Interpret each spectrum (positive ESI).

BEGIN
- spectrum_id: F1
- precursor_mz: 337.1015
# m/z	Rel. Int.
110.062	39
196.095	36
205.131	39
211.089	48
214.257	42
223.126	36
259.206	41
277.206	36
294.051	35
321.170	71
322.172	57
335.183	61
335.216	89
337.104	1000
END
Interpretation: Best ion formula, uncertain: C18H18NaO5+. This ion alone may not settle the call. RT 296 s.

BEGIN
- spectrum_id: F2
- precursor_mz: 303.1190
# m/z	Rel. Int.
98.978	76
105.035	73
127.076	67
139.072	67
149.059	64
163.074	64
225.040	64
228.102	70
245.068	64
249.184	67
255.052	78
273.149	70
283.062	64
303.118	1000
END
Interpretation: Best ion formula, uncertain: C15H20NaO5+. This ion alone may not settle the call. RT 298 s.

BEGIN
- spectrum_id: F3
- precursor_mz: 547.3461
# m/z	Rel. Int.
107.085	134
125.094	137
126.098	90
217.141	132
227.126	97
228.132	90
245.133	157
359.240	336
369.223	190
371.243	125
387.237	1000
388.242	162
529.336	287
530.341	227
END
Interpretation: Best ion formula, uncertain: C28H51O10+. RT 300 s.
Annotated peaks: m/z 107.085 C8H11+; m/z 125.094 C8H13O+; m/z 217.141 C11H21O4+; m/z 227.126 C12H19O4+; m/z 245.133 C19H17+; m/z 359.240 C19H35O6+ loss of C9H16O4; m/z 369.223 C20H33O6+ loss of C8H18O4; m/z 371.243 C20H35O6+ loss of C8H16O4; m/z 387.237 C20H35O7+ loss of C8H16O3; m/z 529.336 C28H49O9+ loss of H2O

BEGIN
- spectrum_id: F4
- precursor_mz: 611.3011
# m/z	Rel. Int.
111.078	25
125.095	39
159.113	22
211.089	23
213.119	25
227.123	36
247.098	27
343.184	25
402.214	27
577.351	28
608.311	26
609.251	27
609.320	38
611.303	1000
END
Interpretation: Best ion formula, uncertain: C29H48NaO12+. This ion alone may not settle the call. RT 300 s.

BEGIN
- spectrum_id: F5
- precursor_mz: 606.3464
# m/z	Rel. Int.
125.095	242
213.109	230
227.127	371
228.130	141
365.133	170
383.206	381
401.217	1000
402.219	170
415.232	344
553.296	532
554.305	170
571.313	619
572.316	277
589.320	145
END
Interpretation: Best ion formula, uncertain: C29H52NO12+. RT 300 s.
Annotated peaks: m/z 125.095 C8H13O+; m/z 213.109 C11H17O4+; m/z 227.127 C12H19O4+; m/z 383.206 C20H31O7+; m/z 401.217 C20H33O8+; m/z 415.232 C21H35O8+ loss of C8H17NO4; m/z 553.296 C29H45O10+ loss of 2 H2O + NH3; m/z 571.313 C29H47O11+ loss of H2O + NH3; m/z 589.320 C29H49O12+ loss of NH3

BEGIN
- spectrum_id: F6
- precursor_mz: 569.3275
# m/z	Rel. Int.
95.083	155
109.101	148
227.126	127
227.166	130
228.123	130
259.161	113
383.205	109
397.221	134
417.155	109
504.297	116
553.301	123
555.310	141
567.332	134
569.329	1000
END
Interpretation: Best ion formula, uncertain: C28H50NaO10+. RT 300 s.
Annotated peaks: m/z 109.101 C8H13+; m/z 553.301 C27H46NaO10+ loss of CH4; m/z 555.310 C27H48NaO10+ loss of CH2; m/z 569.329 precursor

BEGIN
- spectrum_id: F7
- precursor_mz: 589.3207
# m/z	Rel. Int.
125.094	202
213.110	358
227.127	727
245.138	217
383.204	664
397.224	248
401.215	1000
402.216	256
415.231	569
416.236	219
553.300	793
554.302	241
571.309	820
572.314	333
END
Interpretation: Best ion formula, uncertain: C29H49O12+. RT 301 s.
Annotated peaks: m/z 125.094 C8H13O+; m/z 213.110 C11H17O4+; m/z 227.127 C12H19O4+; m/z 245.138 C12H21O5+; m/z 383.204 C20H31O7+; m/z 397.224 C21H33O7+ loss of C8H16O5; m/z 401.215 C20H33O8+ loss of C9H16O4; m/z 415.231 C21H35O8+ loss of C8H14O4; m/z 553.300 C29H45O10+ loss of 2 H2O; m/z 571.309 C29H47O11+ loss of H2O

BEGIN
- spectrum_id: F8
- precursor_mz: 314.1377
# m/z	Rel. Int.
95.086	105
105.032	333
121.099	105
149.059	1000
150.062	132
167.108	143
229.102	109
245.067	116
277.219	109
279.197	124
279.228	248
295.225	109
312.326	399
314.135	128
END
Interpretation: Best ion formula, uncertain: C18H20NO4+. This scan alone may not settle the call. Confidence 0.82. RT 302 s.
Annotated peaks: m/z 95.086 C7H11+; m/z 105.032 C7H5O+; m/z 121.099 C9H13+ loss of C9H7NO4; m/z 149.059 C9H9O2+ loss of C9H11NO2; m/z 167.108 C10H15O2+ loss of C8H5NO2; m/z 314.135 precursor

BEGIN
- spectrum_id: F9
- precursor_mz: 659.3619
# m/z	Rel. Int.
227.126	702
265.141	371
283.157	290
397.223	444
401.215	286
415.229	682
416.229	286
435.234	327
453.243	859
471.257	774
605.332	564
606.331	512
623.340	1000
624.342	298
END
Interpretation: Best ion formula, uncertain: C33H55O13+. Confidence 0.72. RT 303 s.
Annotated peaks: m/z 227.126 C12H19O4+; m/z 265.141 C15H21O4+; m/z 397.223 C21H33O7+; m/z 401.215 C20H33O8+; m/z 415.229 C21H35O8+; m/z 435.234 C24H35O7+; m/z 453.243 C24H37O8+; m/z 471.257 C24H39O9+ loss of C9H16O4; m/z 605.332 C33H49O10+ loss of 3 H2O; m/z 623.340 C33H51O11+ loss of 2 H2O

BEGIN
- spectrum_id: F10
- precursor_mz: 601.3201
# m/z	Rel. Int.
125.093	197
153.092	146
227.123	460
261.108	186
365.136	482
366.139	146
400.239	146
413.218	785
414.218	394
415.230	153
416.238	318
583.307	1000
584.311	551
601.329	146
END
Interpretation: Best ion formula, uncertain: C30H49O12+. Confidence 0.53. RT 304 s.
Annotated peaks: m/z 153.092 C9H13O2+; m/z 261.108 C15H17O4+; m/z 413.218 C21H33O8+ loss of C9H16O4; m/z 415.230 C21H35O8+ loss of C9H14O4; m/z 583.307 C30H47O11+ loss of H2O

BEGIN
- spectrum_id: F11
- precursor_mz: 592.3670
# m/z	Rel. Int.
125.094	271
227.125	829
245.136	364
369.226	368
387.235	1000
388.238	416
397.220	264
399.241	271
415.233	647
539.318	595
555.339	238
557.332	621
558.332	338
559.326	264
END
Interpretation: Composition C29H54NO11+; not identified further. This scan alone may not settle the call. Confidence 0.94. RT 307 s.
Annotated peaks: m/z 125.094 C8H13O+; m/z 227.125 C12H19O4+; m/z 245.136 C12H21O5+; m/z 369.226 C20H33O6+; m/z 387.235 C20H35O7+; m/z 415.233 C21H35O8+ loss of C8H19NO3; m/z 539.318 C29H47O9+ loss of 2 H2O + NH3; m/z 557.332 C29H49O10+ loss of H2O + NH3

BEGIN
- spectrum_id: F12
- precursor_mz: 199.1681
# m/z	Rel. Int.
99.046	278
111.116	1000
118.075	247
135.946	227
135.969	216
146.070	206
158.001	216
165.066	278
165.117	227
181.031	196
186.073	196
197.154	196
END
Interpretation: Best ion formula, uncertain: C12H23O2+. This scan alone may not settle the call. RT 307 s.

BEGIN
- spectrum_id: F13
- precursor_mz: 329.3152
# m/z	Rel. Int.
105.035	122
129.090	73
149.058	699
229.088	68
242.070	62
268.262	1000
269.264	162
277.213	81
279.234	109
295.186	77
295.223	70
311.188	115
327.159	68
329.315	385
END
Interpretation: Best ion formula, uncertain: C19H41N2O2+. This scan alone may not settle the call. RT 308 s.

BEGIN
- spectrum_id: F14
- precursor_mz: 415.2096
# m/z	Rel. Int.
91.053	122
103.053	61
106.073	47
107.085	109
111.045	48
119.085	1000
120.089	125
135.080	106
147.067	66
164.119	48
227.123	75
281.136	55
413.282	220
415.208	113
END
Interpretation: Best ion formula, uncertain: C24H31O6+. Confidence 0.58. RT 308 s.
Annotated peaks: m/z 91.053 C7H7+; m/z 103.053 C8H7+; m/z 107.085 C8H11+; m/z 111.045 C6H7O2+; m/z 119.085 C9H11+; m/z 135.080 C9H11O+; m/z 281.136 C15H21O5+ loss of C9H10O; m/z 415.208 precursor
Structure candidates, most likely first: COCC(Cc1ccc(OC)c(OC)c1)C(COC)Cc1cc(OC)c2c(c1)OCO2 as [M+H-H2O]+ 0.14; CCc1ccc(C2OC3COC(c4ccc(CC)cc4)OC3C(C(O)CO)O2)cc1 as [M+H]+ 0.05; something else 0.81

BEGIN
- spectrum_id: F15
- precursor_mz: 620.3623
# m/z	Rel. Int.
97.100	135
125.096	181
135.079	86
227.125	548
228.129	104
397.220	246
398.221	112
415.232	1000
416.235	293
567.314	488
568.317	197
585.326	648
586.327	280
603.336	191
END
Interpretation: Best ion formula, uncertain: C30H54NO12+. RT 311 s.
Annotated peaks: m/z 97.100 C7H13+; m/z 125.096 C8H13O+; m/z 135.079 C9H11O+; m/z 227.125 C12H19O4+; m/z 397.220 C21H33O7+; m/z 415.232 C21H35O8+; m/z 567.314 C30H47O10+ loss of 2 H2O + NH3; m/z 585.326 C30H49O11+ loss of H2O + NH3; m/z 603.336 C30H51O12+ loss of NH3

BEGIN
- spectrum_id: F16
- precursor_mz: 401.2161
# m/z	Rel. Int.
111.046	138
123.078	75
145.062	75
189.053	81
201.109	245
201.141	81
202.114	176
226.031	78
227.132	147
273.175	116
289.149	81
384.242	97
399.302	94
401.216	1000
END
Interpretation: Best ion formula, uncertain: C20H33O8+. This scan alone may not settle the call. RT 312 s.

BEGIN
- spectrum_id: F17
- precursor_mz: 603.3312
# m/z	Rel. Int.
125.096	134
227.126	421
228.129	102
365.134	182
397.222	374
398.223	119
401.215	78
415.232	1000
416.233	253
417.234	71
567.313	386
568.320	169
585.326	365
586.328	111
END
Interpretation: Best ion formula, uncertain: C30H51O12+. RT 312 s.
Annotated peaks: m/z 125.096 C8H13O+; m/z 227.126 C12H19O4+; m/z 397.222 C21H33O7+; m/z 401.215 C20H33O8+; m/z 415.232 C21H35O8+ loss of C9H16O4; m/z 567.313 C30H47O10+ loss of 2 H2O; m/z 585.326 C30H49O11+ loss of H2O

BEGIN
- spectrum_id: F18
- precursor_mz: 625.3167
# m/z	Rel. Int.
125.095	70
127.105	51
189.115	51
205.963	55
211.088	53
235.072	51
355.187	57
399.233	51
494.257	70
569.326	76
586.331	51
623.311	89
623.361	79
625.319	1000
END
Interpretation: Composition C30H50NaO12+; not identified further. This ion alone may not settle the call. RT 312 s.

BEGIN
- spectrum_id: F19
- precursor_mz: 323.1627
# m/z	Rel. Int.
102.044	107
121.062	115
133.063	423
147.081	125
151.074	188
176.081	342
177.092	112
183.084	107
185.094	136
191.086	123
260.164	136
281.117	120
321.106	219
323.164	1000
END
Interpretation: Best ion formula, uncertain: C21H23O3+. This scan alone may not settle the call. Confidence 0.82. RT 313 s.
Annotated peaks: m/z 133.063 C9H9O+ loss of C12H14O2; m/z 147.081 C10H11O+ loss of C11H12O2; m/z 151.074 C9H11O2+ loss of C12H12O; m/z 177.092 C11H13O2+ loss of C10H10O; m/z 185.094 C13H13O+ loss of C8H10O2; m/z 191.086 C15H11+ loss of C6H12O3; m/z 281.117 C18H17O3+ loss of C3H6; m/z 323.164 precursor

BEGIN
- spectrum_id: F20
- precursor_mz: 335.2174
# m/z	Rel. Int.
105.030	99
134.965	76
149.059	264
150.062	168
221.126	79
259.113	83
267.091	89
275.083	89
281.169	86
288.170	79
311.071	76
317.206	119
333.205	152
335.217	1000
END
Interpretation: Best ion formula, uncertain: C18H32NaO4+. This ion alone may not settle the call. RT 314 s.

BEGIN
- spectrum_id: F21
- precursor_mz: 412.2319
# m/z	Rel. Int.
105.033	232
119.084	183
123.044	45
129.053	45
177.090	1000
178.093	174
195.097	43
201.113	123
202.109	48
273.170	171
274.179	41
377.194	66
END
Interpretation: Likely formula C21H30O7 ([M+NH4]+, ion C21H34NO7+). Confidence 0.76. RT 316 s.
Annotated peaks: m/z 105.033 C7H5O+; m/z 119.084 C9H11+; m/z 123.044 C7H7O2+; m/z 129.053 C6H9O3+; m/z 177.090 C11H13O2+; m/z 273.170 C14H25O5+ loss of C7H9NO2; m/z 274.179 C17H24NO2+ loss of C4H10O5; m/z 377.194 C21H29O6+ loss of H2O + NH3

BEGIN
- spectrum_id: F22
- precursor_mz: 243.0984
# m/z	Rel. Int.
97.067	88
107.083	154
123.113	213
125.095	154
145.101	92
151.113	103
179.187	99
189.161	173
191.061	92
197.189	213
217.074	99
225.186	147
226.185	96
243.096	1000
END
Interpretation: Best ion formula, uncertain: C13H16NaO3+. This ion alone may not settle the call. RT 317 s.

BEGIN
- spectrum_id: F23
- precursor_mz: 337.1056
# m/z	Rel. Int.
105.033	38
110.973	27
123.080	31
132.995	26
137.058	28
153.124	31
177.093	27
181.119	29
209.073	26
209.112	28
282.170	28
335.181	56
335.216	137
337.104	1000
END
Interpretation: Composition C18H18NaO5+; not identified further. This ion alone may not settle the call. RT 318 s.

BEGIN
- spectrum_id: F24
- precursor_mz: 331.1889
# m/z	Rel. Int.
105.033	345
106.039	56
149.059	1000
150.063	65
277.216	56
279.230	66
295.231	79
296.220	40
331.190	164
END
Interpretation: Best ion formula, uncertain: C20H27O4+. This scan alone may not settle the call. Confidence 0.74. RT 320 s.
Annotated peaks: m/z 105.033 C7H5O+; m/z 149.059 C9H9O2+ loss of C11H18O2; m/z 331.190 precursor

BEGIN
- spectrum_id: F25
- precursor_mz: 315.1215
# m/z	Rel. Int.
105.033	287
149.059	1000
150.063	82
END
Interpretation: Best ion formula, uncertain: C18H19O5+. This scan alone may not settle the call. Confidence 0.51. RT 320 s.
Annotated peaks: m/z 105.033 C7H5O+; m/z 149.059 C9H9O2+ loss of C9H10O3
Structure candidates for C18H18O5 [M+H]+, most likely first: Diethylene glycol dibenzoate, O=C(OCCOCCOC(=O)c1ccccc1)c1ccccc1 0.23; something else 0.77

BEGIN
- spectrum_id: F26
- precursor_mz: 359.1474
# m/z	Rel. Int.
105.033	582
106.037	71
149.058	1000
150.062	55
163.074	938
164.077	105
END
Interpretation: Likely Triethylene glycol dibenzoate, O=C(OCCOCCOCCOC(=O)c1ccccc1)c1ccccc1 or a close isomer (C20H22O6, [M+H]+). Confidence 0.83. RT 325 s.
Annotated peaks: m/z 105.033 C7H5O+; m/z 149.058 C9H9O2+; m/z 163.074 C10H11O2+ loss of C10H12O4
Structure candidates for C20H22O6 [M+H]+, most likely first: Triethylene glycol dibenzoate, O=C(OCCOCCOCCOC(=O)c1ccccc1)c1ccccc1 0.21; something else 0.79

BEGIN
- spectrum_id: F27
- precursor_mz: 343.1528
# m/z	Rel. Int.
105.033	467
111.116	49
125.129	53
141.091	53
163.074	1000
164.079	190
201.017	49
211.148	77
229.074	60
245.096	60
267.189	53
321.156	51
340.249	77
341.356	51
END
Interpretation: Tentatively Di(propylene glycol) dibenzoate, CC(COCC(C)OC(=O)c1ccccc1)OC(=O)c1ccccc1 (C20H22O5, [M+H]+). Confidence 0.52. RT 326 s.
Annotated peaks: m/z 105.033 C7H5O+; m/z 111.116 C8H15+; m/z 141.091 C8H13O2+; m/z 163.074 C10H11O2+ loss of C10H12O3; m/z 211.148 C16H19+ loss of C4H4O5; m/z 245.096 C18H13O+ loss of C2H10O4
Structure candidates for C20H22O5 [M+H]+, most likely first: Di(propylene glycol) dibenzoate, CC(COCC(C)OC(=O)c1ccccc1)OC(=O)c1ccccc1 0.52; 3-(3-benzoyloxypropoxy)propyl benzoate, O=C(OCCCOCCCOC(=O)c1ccccc1)c1ccccc1 0.08; 2-(2-benzoyloxypropoxy)propyl benzoate, CC(COC(=O)c1ccccc1)OCC(C)OC(=O)c1ccccc1 0.08; something else 0.32

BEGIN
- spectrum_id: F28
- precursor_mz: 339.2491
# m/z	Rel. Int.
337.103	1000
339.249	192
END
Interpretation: Best ion formula, uncertain: C18H36NaO4+. This scan alone may not settle the call. Some main peaks are unassigned, so the spectrum may be mixed. RT 327 s.

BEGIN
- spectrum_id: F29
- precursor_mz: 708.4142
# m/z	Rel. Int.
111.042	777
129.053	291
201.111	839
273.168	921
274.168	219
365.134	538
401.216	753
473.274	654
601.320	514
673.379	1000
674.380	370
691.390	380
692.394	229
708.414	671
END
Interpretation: Best ion formula, uncertain: C34H62NO14+. Confidence 0.82. RT 329 s.
Annotated peaks: m/z 111.042 C6H7O2+; m/z 129.053 C6H9O3+; m/z 201.111 C10H17O4+; m/z 273.168 C14H25O5+; m/z 401.216 C20H33O8+; m/z 473.274 C24H41O9+; m/z 673.379 C34H57O13+ loss of H2O + NH3; m/z 691.390 C34H59O14+ loss of NH3; m/z 708.414 precursor

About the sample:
Source: Homo sapiens
MS platform: maXis
Material: skin swab
Project: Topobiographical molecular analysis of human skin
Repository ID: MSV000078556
